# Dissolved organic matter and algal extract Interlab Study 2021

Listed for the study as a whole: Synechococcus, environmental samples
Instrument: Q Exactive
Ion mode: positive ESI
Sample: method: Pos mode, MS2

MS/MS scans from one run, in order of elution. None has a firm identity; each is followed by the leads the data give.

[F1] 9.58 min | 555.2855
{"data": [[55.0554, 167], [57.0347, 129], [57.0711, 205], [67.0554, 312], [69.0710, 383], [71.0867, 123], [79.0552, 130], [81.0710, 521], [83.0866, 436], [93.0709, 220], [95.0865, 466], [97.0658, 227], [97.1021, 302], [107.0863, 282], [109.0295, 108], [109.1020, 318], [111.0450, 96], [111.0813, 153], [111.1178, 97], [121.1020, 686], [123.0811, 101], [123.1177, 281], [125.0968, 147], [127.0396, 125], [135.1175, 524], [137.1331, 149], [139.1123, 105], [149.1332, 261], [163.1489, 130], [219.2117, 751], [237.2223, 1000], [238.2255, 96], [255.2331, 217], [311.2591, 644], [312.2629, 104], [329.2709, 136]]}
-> Likely formula C25H46O11S ([M+H]+, ion C25H47O11S+). Estimated probability 0.86.
Peak formulas, by exact mass: 329.2709 C19H37O4+; 311.2591 C19H35O3+; 255.2331 C16H31O2+; 237.2223 C16H29O+; 219.2117 C16H27+; 163.1489 C12H19+; 149.1332 C11H17+; 139.1123 C9H15O+; 137.1331 C10H17+; 135.1175 C10H15+; 127.0396 C6H7O3+; 125.0968 C8H13O+; 123.1177 C9H15+; 111.1178 C8H15+; 111.0813 C7H11O+; 111.0450 C6H7O2+; 109.1020 C8H13+; 109.0295 C6H5O2+; 107.0863 C8H11+; 97.1021 C7H13+; 97.0658 C6H9O+; 95.0865 C7H11+; 93.0709 C7H9+; 83.0866 C6H11+; 81.0710 C6H9+; 79.0552 C6H7+; 71.0867 C5H11+; 69.0710 C5H9+; 67.0554 C5H7+; 57.0711 C4H9+; 57.0347 C3H5O+; 55.0554 C4H7+

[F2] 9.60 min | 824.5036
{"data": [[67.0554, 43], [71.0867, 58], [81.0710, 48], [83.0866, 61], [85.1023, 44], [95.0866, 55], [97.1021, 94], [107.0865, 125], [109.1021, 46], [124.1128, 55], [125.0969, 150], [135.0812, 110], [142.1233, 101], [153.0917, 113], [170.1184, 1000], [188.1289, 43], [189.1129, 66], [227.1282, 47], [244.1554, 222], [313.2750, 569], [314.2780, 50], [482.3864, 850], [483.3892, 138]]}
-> Likely formula C40H73NO16 ([M+H]+, ion C40H74NO16+). Estimated probability 0.84.
Peak formulas, by exact mass: 482.3864 C28H52NO5+; 313.2750 C19H37O3+; 244.1554 C12H22NO4+; 227.1282 C12H19O4+; 189.1129 C9H17O4+; 188.1289 C9H18NO3+; 170.1184 C9H16NO2+; 153.0917 C9H13O2+; 142.1233 C8H16NO+; 125.0969 C8H13O+; 124.1128 C8H14N+; 109.1021 C8H13+; 107.0865 C8H11+; 97.1021 C7H13+; 95.0866 C7H11+; 85.1023 C6H13+; 83.0866 C6H11+; 81.0710 C6H9+; 71.0867 C5H11+; 67.0554 C5H7+

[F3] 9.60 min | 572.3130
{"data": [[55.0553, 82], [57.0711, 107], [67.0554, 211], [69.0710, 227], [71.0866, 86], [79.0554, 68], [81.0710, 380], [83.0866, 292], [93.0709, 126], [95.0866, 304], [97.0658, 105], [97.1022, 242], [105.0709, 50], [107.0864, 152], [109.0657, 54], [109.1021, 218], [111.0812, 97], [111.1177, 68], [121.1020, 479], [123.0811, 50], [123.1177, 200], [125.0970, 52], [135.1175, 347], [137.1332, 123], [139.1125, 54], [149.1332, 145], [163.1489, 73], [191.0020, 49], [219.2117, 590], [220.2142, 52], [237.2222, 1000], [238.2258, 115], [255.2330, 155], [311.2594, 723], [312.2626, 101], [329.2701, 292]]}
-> Likely the lipid SQMG 16:1 (C25H46O11S, [M+NH4]+). Estimated probability 0.78.
Peak formulas, by exact mass: 329.2701 C19H37O4+; 311.2594 C19H35O3+; 255.2330 C16H31O2+; 237.2222 C16H29O+; 219.2117 C16H27+; 191.0020 C6H7O5S+; 163.1489 C12H19+; 149.1332 C11H17+; 139.1125 C9H15O+; 137.1332 C10H17+; 135.1175 C10H15+; 125.0970 C8H13O+; 123.1177 C9H15+; 111.1177 C8H15+; 111.0812 C7H11O+; 109.1021 C8H13+; 109.0657 C7H9O+; 107.0864 C8H11+; 105.0709 C8H9+; 97.1022 C7H13+; 97.0658 C6H9O+; 95.0866 C7H11+; 93.0709 C7H9+; 83.0866 C6H11+; 81.0710 C6H9+; 79.0554 C6H7+; 71.0866 C5H11+; 69.0710 C5H9+; 67.0554 C5H7+; 57.0711 C4H9+; 55.0553 C4H7+

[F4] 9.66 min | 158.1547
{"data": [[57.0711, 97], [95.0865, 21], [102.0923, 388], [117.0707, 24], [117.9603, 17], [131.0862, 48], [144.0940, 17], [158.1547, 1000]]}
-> Likely formula C9H19NO ([M+H]+, ion C9H20NO+). This scan alone may not settle the call. Estimated probability 0.90.
Peak formulas, by exact mass: 158.1547 C9H20NO+ (precursor); 102.0923 C5H12NO+ (loss of C4H8); 95.0865 C7H11+ (loss of C2H9NO); 57.0711 C4H9+ (loss of C5H11NO)

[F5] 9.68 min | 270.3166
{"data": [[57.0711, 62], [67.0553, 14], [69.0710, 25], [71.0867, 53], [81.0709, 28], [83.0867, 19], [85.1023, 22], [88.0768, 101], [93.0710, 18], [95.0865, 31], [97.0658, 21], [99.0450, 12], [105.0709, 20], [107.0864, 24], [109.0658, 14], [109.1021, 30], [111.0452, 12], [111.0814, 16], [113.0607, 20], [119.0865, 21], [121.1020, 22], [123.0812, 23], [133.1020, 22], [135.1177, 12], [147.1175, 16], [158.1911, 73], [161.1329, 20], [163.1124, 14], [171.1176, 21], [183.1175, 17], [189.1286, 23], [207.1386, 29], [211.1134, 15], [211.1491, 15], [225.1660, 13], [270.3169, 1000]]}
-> Best ion formula, uncertain: C18H40N+.

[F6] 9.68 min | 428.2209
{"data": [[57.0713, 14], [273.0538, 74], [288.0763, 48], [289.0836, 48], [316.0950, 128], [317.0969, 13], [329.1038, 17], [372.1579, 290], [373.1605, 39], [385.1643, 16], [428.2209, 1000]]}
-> Neutral losses: C4H8 to 372.1579. Candidate ion formulas, none certain: C23H30N3O5+, score 0.15. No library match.

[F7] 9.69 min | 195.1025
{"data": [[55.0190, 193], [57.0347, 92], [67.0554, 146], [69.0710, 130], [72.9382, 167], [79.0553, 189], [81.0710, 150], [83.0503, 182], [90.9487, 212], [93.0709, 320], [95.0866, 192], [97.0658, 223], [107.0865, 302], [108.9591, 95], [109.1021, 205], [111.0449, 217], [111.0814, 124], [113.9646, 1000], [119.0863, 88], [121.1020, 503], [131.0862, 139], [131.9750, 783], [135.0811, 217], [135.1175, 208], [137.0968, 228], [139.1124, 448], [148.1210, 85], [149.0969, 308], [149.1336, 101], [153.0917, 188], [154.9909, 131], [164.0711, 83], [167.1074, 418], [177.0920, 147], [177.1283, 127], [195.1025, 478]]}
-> Ion formula C11H15O3+; adduct and structure open. Estimated probability 0.99.
Peak formulas, by exact mass: 195.1025 C11H15O3+ (precursor); 177.0920 C11H13O2+ (loss of H2O); 167.1074 C10H15O2+ (loss of CO); 153.0917 C9H13O2+ (loss of C2H2O); 149.0969 C10H13O+ (loss of CH2O2); 139.1124 C9H15O+ (loss of C2O2); 137.0968 C9H13O+ (loss of C2H2O2); 131.0862 C10H11+ (loss of CH2O2 + H2O); 119.0863 C9H11+ (loss of C2H4O3); 111.0814 C7H11O+ (loss of C4H4O2); 111.0449 C6H7O2+ (loss of C5H8O); 109.1021 C8H13+ (loss of C3H2O3); 107.0865 C8H11+ (loss of C3H4O3); 97.0658 C6H9O+ (loss of C5H6O2); 95.0866 C7H11+ (loss of C4H4O3); 93.0709 C7H9+ (loss of C4H6O3); 83.0503 C5H7O+ (loss of C6H8O2); 81.0710 C6H9+ (loss of C5H6O3); 79.0553 C6H7+ (loss of C5H8O3); 69.0710 C5H9+ (loss of C6H6O3); 67.0554 C5H7+ (loss of C6H8O3); 57.0347 C3H5O+ (loss of C8H10O2); 55.0190 C3H3O+ (loss of C8H12O2)

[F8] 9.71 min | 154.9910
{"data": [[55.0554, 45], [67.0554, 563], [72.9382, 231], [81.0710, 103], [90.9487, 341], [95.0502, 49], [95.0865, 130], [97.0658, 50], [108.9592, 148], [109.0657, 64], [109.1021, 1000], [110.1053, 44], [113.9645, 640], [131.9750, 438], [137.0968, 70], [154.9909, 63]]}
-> Probably not a sample metabolite as such: iron adduct ion, FeC4H7N2O+. Estimated probability 0.95.

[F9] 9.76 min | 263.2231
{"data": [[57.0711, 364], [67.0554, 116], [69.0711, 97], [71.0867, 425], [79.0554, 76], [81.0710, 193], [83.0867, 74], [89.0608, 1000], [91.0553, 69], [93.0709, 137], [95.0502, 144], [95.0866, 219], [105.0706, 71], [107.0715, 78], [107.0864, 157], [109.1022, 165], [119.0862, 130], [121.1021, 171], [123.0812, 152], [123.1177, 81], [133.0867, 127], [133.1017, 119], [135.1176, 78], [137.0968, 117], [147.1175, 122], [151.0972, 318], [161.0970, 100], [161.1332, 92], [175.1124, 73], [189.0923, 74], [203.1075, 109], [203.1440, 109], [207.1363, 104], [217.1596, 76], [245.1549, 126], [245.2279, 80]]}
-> Tentatively 2-[2-(2-octoxyethoxy)ethoxy]ethanol, CCCCCCCCOCCOCCOCCO or a related isomer (C14H30O4, [M+H]+). Estimated probability 0.51.
Peak formulas, by exact mass: 161.1332 C12H17+ (loss of C2H14O4); 151.0972 C6H15O4+ (loss of C8H16); 147.1175 C11H15+ (loss of C3H16O4); 137.0968 C9H13O+ (loss of C5H18O3); 135.1176 C10H15+ (loss of C4H16O4); 123.1177 C9H15+ (loss of C5H16O4); 119.0862 C9H11+ (loss of C5H20O4); 109.1022 C8H13+ (loss of C6H18O4); 107.0864 C8H11+ (loss of C6H20O4); 107.0715 C4H11O3+ (loss of C10H20O); 105.0706 C8H9+ (loss of C6H22O4); 95.0866 C7H11+ (loss of C7H20O4); 95.0502 C6H7O+ (loss of C8H24O3); 93.0709 C7H9+ (loss of C7H22O4); 91.0553 C7H7+ (loss of C7H24O4); 83.0867 C6H11+ (loss of C8H20O4); 81.0710 C6H9+ (loss of C8H22O4); 79.0554 C6H7+ (loss of C8H24O4); 71.0867 C5H11+ (loss of C9H20O4); 69.0711 C5H9+ (loss of C9H22O4); 67.0554 C5H7+ (loss of C9H24O4); 57.0711 C4H9+
Structure candidates for C14H30O4 [M+H]+, most likely first: 2-[2-(2-octoxyethoxy)ethoxy]ethanol, CCCCCCCCOCCOCCOCCO (0.37); something else (0.63)

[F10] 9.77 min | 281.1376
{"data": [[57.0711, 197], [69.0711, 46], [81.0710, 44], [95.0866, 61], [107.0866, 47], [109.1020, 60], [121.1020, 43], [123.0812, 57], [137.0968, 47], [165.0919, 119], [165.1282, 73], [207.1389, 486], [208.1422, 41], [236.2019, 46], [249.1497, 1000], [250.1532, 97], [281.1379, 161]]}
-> Best ion formula, uncertain: C13H22NaO5+. This ion alone may not settle the call.

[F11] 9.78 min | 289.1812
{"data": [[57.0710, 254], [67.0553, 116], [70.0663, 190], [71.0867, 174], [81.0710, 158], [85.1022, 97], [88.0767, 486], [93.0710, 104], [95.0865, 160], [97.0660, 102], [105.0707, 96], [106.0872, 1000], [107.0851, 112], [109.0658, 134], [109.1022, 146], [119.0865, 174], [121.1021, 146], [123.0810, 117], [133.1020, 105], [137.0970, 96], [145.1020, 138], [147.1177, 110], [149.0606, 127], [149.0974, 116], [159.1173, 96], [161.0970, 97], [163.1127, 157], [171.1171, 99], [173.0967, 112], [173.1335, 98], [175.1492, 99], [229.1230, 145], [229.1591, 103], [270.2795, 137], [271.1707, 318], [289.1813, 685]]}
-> Neutral losses: H2O to 271.1707, C2H4O2 to 229.1591. By mass alone: 173.1335 C13H17+, 171.1171 C13H15+, 159.1173 C12H15+, 149.0974 C10H13O+, 147.1177 C11H15+, 145.1020 C11H13+, 119.0865 C9H11+, 109.1022 C8H13+, 109.0658 C7H9O+, 105.0707 C8H9+, 97.0660 C6H9O+, 95.0865 C7H11+, 93.0710 C7H9+, 88.0767 C4H10NO+, 85.1022 C6H13+, 81.0710 C6H9+, 71.0867 C5H11+, 70.0663 C4H8N+, 67.0553 C5H7+, 57.0710 C4H9+. No formula scored well. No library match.

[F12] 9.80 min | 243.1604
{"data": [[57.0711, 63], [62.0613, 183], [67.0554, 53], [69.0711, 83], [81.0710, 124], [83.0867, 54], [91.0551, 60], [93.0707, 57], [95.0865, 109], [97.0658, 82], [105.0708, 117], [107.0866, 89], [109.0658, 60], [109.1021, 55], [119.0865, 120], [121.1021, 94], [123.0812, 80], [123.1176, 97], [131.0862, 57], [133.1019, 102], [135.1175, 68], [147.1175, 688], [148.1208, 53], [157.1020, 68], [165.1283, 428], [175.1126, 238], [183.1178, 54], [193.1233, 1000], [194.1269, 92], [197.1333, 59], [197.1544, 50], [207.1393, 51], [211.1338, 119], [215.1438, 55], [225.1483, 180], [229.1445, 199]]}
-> Tentatively the lipid FA 12:2;O2 methyl ester (C13H22O4, [M+H]+). Estimated probability 0.52.
Peak formulas, by exact mass: 229.1445 C12H21O4+ (loss of CH2); 211.1338 C12H19O3+ (loss of CH4O); 207.1393 C13H19O2+ (loss of 2 H2O); 197.1544 C12H21O2+ (loss of CH2O2); 193.1233 C12H17O2+ (loss of CH6O2); 175.1126 C12H15O+ (loss of CH8O3); 165.1283 C11H17O+ (loss of C2H6O3); 157.1020 C12H13+ (loss of CH10O4); 147.1175 C11H15+ (loss of C2H8O4); 135.1175 C10H15+ (loss of C3H8O4); 131.0862 C10H11+ (loss of C3H12O4); 123.1176 C9H15+ (loss of C4H8O4); 119.0865 C9H11+ (loss of C4H12O4); 109.1021 C8H13+ (loss of C5H10O4); 109.0658 C7H9O+ (loss of C6H14O3); 107.0866 C8H11+ (loss of C5H12O4); 105.0708 C8H9+ (loss of C5H14O4); 97.0658 C6H9O+ (loss of C7H14O3); 95.0865 C7H11+ (loss of C6H12O4); 93.0707 C7H9+ (loss of C6H14O4); 91.0551 C7H7+ (loss of C6H16O4); 83.0867 C6H11+ (loss of C7H12O4); 81.0710 C6H9+ (loss of C7H14O4); 69.0711 C5H9+ (loss of C8H14O4); 67.0554 C5H7+ (loss of C8H16O4); 57.0711 C4H9+ (loss of C9H14O4)

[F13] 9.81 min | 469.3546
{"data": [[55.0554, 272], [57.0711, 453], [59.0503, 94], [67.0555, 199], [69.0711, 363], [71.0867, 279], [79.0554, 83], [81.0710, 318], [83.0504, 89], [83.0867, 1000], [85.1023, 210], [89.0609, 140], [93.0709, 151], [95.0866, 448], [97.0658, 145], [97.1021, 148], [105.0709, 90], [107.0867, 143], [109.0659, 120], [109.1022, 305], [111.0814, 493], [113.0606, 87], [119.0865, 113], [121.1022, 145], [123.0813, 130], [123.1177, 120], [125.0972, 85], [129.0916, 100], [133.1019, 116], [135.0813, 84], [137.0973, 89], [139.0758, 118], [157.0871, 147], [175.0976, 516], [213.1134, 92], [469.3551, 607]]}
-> Best ion formula, uncertain: C27H49O6+. Estimated probability 0.88.
Peak formulas, by exact mass: 469.3551 C27H49O6+ (precursor); 213.1134 C11H17O4+; 175.0976 C8H15O4+; 157.0871 C8H13O3+; 139.0758 C8H11O2+; 137.0973 C9H13O+; 129.0916 C7H13O2+; 125.0972 C8H13O+; 123.1177 C9H15+; 119.0865 C9H11+; 113.0606 C6H9O2+; 111.0814 C7H11O+; 109.1022 C8H13+; 109.0659 C7H9O+; 107.0867 C8H11+; 105.0709 C8H9+; 97.1021 C7H13+; 97.0658 C6H9O+; 95.0866 C7H11+; 93.0709 C7H9+; 85.1023 C6H13+; 83.0867 C6H11+; 83.0504 C5H7O+; 81.0710 C6H9+; 79.0554 C6H7+; 71.0867 C5H11+; 69.0711 C5H9+; 67.0555 C5H7+; 59.0503 C3H7O+; 57.0711 C4H9+; 55.0554 C4H7+

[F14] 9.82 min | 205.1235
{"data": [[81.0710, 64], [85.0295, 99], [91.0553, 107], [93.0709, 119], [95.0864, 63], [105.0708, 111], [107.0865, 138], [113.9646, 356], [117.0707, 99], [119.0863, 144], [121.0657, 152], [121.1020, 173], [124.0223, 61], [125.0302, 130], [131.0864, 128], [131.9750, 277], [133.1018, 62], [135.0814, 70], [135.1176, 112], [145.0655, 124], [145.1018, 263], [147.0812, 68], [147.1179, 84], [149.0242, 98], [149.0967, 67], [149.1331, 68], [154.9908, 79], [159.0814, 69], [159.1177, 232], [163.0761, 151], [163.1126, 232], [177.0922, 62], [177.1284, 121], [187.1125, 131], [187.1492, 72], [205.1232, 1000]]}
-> Ion formula C13H17O2+; adduct and structure open. Estimated probability 1.00.
Peak formulas, by exact mass: 205.1232 C13H17O2+ (precursor); 187.1125 C13H15O+ (loss of H2O); 177.1284 C12H17O+ (loss of CO); 177.0922 C11H13O2+ (loss of C2H4); 163.1126 C11H15O+ (loss of C2H2O); 163.0761 C10H11O2+ (loss of C3H6); 159.1177 C12H15+ (loss of CH2O2); 159.0814 C11H11O+ (loss of C2H6O); 149.1331 C11H17+ (loss of C2O2); 149.0967 C10H13O+ (loss of C3H4O); 147.1179 C11H15+ (loss of C2H2O2); 147.0812 C10H11O+ (loss of C3H6O); 145.1018 C11H13+ (loss of C2H4O2); 145.0655 C10H9O+ (loss of C3H8O); 135.1176 C10H15+ (loss of C3H2O2); 131.0864 C10H11+ (loss of C3H6O2); 121.0657 C8H9O+ (loss of C5H8O); 119.0863 C9H11+ (loss of C4H6O2); 117.0707 C9H9+ (loss of C4H8O2); 107.0865 C8H11+ (loss of C5H6O2); 105.0708 C8H9+ (loss of C5H8O2); 95.0864 C7H11+ (loss of C6H6O2); 93.0709 C7H9+ (loss of C6H8O2); 91.0553 C7H7+ (loss of C6H10O2); 85.0295 C4H5O2+ (loss of C9H12); 81.0710 C6H9+ (loss of C7H8O2)

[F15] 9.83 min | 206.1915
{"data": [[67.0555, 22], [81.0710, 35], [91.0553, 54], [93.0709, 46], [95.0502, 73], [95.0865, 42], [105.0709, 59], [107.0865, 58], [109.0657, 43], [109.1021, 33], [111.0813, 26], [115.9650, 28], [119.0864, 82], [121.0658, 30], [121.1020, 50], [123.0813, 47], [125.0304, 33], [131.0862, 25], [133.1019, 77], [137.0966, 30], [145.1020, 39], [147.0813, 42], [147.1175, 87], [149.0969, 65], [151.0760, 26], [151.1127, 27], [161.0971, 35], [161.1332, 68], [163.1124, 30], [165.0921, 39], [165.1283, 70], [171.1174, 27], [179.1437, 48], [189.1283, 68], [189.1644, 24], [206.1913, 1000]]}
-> Ion formula C14H24N+; adduct and structure open.

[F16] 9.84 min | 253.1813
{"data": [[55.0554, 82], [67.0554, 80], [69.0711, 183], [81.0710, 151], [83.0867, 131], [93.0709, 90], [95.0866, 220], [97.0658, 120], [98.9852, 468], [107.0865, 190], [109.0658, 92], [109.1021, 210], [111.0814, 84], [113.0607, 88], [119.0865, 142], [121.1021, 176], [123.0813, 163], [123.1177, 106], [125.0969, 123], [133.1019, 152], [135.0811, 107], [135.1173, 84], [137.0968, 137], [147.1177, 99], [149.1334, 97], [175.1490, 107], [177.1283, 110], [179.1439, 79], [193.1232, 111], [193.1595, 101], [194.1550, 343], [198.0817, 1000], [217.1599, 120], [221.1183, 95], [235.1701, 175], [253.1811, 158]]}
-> Likely formula C15H24O3 ([M+H]+, ion C15H25O3+). Estimated probability 0.87.
Peak formulas, by exact mass: 253.1811 C15H25O3+ (precursor); 235.1701 C15H23O2+ (loss of H2O); 217.1599 C15H21O+ (loss of 2 H2O); 193.1595 C13H21O+ (loss of C2H4O2); 193.1232 C12H17O2+ (loss of C3H8O); 179.1439 C12H19O+ (loss of C3H6O2); 177.1283 C12H17O+ (loss of C3H8O2); 175.1490 C13H19+ (loss of C2H6O3); 149.1334 C11H17+ (loss of C4H8O3); 147.1177 C11H15+ (loss of C4H10O3); 137.0968 C9H13O+ (loss of C6H12O2); 135.1173 C10H15+ (loss of C5H10O3); 125.0969 C8H13O+ (loss of C7H12O2); 123.1177 C9H15+ (loss of C6H10O3); 119.0865 C9H11+ (loss of C6H14O3); 113.0607 C6H9O2+ (loss of C9H16O); 111.0814 C7H11O+ (loss of C8H14O2); 109.1021 C8H13+ (loss of C7H12O3); 109.0658 C7H9O+ (loss of C8H16O2); 107.0865 C8H11+ (loss of C7H14O3); 97.0658 C6H9O+ (loss of C9H16O2); 95.0866 C7H11+ (loss of C8H14O3); 93.0709 C7H9+ (loss of C8H16O3); 83.0867 C6H11+ (loss of C9H14O3); 81.0710 C6H9+ (loss of C9H16O3); 69.0711 C5H9+ (loss of C10H16O3); 67.0554 C5H7+ (loss of C10H18O3); 55.0554 C4H7+ (loss of C11H18O3)
